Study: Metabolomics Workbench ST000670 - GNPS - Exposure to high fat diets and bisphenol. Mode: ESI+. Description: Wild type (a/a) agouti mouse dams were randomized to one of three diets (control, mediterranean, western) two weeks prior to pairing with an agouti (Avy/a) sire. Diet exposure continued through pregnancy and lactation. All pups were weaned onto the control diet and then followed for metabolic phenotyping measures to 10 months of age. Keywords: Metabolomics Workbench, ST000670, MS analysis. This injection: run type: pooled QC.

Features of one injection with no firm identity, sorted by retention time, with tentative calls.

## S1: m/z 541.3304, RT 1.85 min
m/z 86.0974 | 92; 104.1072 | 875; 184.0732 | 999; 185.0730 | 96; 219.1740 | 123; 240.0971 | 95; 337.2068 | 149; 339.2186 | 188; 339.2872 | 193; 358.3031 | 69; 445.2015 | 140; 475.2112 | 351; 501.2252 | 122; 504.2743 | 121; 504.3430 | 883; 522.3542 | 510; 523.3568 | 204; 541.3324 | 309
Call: By mass alone: 104.1072 C5H14NO+, 86.0974 C5H12N+. Often a marker: 104.1072 (choline); isomers are possible.

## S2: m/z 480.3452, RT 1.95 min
m/z 62.0619 | 11; 104.1078 | 23 "C5H14NO+"; 124.9999 | 25 "C2H6O4P+"; 181.0262 | 24 "C5H10O5P+"; 184.0730 | 44 "C5H15NO4P+"; 240.0976 | 28; 265.2525 | 14; 308.2942 | 38 "C20H38NO+"; 325.2114 | 31; 339.2898 | 515 "C21H39O3+"; 419.2576 | 23; 462.2990 | 163; 478.8056 | 11; 480.3433 | 999 "C24H51NO6P+ precursor"
Call: Best ion formula, uncertain: C24H51NO6P+.

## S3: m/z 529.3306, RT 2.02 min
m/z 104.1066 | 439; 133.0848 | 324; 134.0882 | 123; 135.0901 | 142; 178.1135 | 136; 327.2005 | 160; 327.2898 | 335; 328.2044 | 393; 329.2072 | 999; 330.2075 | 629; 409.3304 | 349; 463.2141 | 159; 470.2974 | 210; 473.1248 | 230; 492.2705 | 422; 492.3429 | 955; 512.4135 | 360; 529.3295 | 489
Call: By mass alone: 104.1066 C5H14NO+. Often a marker: 104.1066 (choline); isomers are possible.
